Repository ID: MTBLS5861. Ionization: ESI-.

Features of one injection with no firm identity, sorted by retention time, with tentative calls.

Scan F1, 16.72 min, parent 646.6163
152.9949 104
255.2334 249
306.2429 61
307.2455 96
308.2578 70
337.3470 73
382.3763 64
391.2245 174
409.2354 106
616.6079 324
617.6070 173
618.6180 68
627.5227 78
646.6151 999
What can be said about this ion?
Tentative composition C42H80NO3-.
Chance of each structure for C42H81NO3 [M-H]-: 19% CCCCCCCCCC=CCCC=CCC(CO)NC(=O)C(O)CCCCCCCCCCCCCCCCCCCCCC (in silico) | 81% none of these
Fragment ions: 255.2334 C16H31O2- | 306.2429 C19H32NO2- | 307.2455 C23H31- | 308.2578 C19H34NO2- | 337.3470 C23H45O- | 616.6079 C41H78NO2- (loss of CH2O) | 618.6180 C41H80NO2- (loss of CO) | 646.6151 precursor

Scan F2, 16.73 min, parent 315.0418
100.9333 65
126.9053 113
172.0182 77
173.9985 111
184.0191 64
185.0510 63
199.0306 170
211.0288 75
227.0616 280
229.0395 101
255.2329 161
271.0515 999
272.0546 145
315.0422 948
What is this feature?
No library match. Candidate ion formulas, none certain: C10H11N4O6S- (score 0.21, explains 70%). Precursor loses CO2 to 271.0515, C3H2O3 to 229.0395.

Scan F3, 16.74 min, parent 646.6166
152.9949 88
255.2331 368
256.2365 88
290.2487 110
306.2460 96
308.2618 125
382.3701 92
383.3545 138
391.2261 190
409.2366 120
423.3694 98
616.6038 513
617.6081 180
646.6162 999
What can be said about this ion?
Tentative composition C42H80NO3-.
Chance of each structure for C42H81NO3 [M-H]-: 19% CCCCCCCCCC=CCCC=CCC(CO)NC(=O)C(O)CCCCCCCCCCCCCCCCCCCCCC (in silico) | 81% none of these
Fragment ions: 255.2331 C16H31O2- | 290.2487 C19H32NO- | 306.2460 C19H32NO2- | 308.2618 C19H34NO2- | 382.3701 C24H48NO2- | 383.3545 C24H47O3- | 616.6038 C41H78NO2- (loss of CH2O) | 646.6162 precursor

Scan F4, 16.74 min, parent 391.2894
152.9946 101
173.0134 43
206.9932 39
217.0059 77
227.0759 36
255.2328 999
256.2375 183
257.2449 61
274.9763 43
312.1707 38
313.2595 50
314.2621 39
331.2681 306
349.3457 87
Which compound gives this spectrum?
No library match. Candidate ion formulas, none certain: C21H43O4S- (score 0.08, explains 42%). Precursor loses C2H4O2 to 331.2681.

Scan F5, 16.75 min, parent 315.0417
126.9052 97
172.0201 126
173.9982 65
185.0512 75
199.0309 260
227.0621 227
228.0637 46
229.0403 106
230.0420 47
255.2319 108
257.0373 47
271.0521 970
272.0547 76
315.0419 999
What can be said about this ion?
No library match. Candidate ion formulas, none certain: C10H11N4O6S- (score 0.63, explains 79%). Top candidate: [M-H]- of C10H12N4O6S. Assuming C10H11N4O6S-: assigned ions: 271.0521 C9H11N4O4S-, 229.0403 C7H9N4O3S-, 227.0621 C8H11N4O2S-, 173.9982 C4H4N3O3S-. Precursor loses CO2 to 271.0521, C3H2O3 to 229.0403.

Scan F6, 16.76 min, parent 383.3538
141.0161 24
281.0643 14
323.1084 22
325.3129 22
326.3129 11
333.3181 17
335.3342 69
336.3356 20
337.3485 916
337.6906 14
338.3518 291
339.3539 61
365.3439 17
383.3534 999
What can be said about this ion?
The ion is C24H47O3-. A better scan would help confirm this.
Fragment ions: 335.3342 C23H43O- (loss of CH4O2) | 337.3485 C23H45O- (loss of CH2O2) | 383.3534 precursor

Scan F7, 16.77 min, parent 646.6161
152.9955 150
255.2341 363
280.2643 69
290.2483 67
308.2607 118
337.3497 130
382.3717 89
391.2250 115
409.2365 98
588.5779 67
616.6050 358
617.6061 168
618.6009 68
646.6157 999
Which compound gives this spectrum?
Tentative composition C42H80NO3-.
Chance of each structure for C42H81NO3 [M-H]-: 19% CCCCCCCCCC=CCCC=CCC(CO)NC(=O)C(O)CCCCCCCCCCCCCCCCCCCCCC (in silico) | 81% none of these
Fragment ions: 255.2341 C16H31O2- | 280.2643 C18H34NO- | 290.2483 C19H32NO- | 308.2607 C19H34NO2- | 337.3497 C23H45O- | 382.3717 C24H48NO2- | 588.5779 C39H74NO2- (loss of C3H6O) | 616.6050 C41H78NO2- (loss of CH2O) | 646.6157 precursor

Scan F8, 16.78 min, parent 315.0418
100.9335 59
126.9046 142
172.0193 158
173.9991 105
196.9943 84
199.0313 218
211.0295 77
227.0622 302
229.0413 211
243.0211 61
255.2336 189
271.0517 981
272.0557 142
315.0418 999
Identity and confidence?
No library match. Candidate ion formulas, none certain: C10H11N4O6S- (score 0.16, explains 73%). Precursor loses CO2 to 271.0517, C3H2O3 to 229.0413.

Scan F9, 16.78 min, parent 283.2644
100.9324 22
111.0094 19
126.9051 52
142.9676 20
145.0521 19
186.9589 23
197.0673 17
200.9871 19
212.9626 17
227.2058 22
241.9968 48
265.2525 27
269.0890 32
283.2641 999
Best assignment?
Tentative composition C18H35O2-. May be an in-source fragment.

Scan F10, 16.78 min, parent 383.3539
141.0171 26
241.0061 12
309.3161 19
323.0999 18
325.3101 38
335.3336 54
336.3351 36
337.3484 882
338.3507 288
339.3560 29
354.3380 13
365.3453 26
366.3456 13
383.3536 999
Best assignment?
The ion is C24H47O3-. Likely class: Fatty Acyls. A better scan would help confirm this.
Fragment ions: 325.3101 C21H41O2- (loss of C3H6O) | 335.3336 C23H43O- (loss of CH4O2) | 337.3484 C23H45O- (loss of CH2O2) | 383.3536 precursor

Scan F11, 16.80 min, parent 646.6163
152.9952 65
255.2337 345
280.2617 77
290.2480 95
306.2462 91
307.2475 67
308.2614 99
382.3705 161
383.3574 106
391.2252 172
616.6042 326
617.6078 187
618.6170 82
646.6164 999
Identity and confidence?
Tentative composition C42H80NO3-.
Chance of each structure for C42H81NO3 [M-H]-: 19% CCCCCCCCCC=CCCC=CCC(CO)NC(=O)C(O)CCCCCCCCCCCCCCCCCCCCCC (in silico) | 81% none of these
Fragment ions: 255.2337 C16H31O2- | 290.2480 C19H32NO- | 306.2462 C19H32NO2- | 308.2614 C19H34NO2- | 382.3705 C24H48NO2- | 616.6042 C41H78NO2- (loss of CH2O) | 618.6170 C41H80NO2- (loss of CO) | 646.6164 precursor

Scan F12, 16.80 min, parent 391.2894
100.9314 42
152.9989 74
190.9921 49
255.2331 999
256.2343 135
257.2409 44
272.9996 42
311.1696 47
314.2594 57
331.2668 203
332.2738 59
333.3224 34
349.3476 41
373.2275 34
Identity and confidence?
Tentative composition C24H39O4-.
Fragment ions: 255.2331 C16H31O2- | 331.2668 C22H35O2- (loss of C2H4O2)

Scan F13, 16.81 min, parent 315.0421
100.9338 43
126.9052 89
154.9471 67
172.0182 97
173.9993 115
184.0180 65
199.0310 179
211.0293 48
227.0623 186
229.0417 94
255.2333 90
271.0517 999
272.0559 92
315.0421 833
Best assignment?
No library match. Candidate ion formulas, none certain: C10H11N4O6S- (score 0.44, explains 71%). Precursor loses CO2 to 271.0517.

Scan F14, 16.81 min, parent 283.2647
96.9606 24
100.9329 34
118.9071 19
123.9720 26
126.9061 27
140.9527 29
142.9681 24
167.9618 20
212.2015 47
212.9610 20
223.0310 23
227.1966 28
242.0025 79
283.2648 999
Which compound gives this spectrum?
Tentative composition C18H35O2-. May be an in-source fragment.

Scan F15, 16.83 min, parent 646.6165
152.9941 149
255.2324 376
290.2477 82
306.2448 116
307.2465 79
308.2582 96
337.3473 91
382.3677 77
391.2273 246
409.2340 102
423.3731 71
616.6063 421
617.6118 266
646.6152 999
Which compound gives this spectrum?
Tentative composition C42H80NO3-.
Chance of each structure for C42H81NO3 [M-H]-: 19% CCCCCCCCCC=CCCC=CCC(CO)NC(=O)C(O)CCCCCCCCCCCCCCCCCCCCCC (in silico) | 81% none of these
Fragment ions: 255.2324 C16H31O2- | 290.2477 C19H32NO- | 306.2448 C19H32NO2- | 308.2582 C19H34NO2- | 337.3473 C23H45O- | 382.3677 C24H48NO2- | 616.6063 C41H78NO2- (loss of CH2O) | 646.6152 precursor
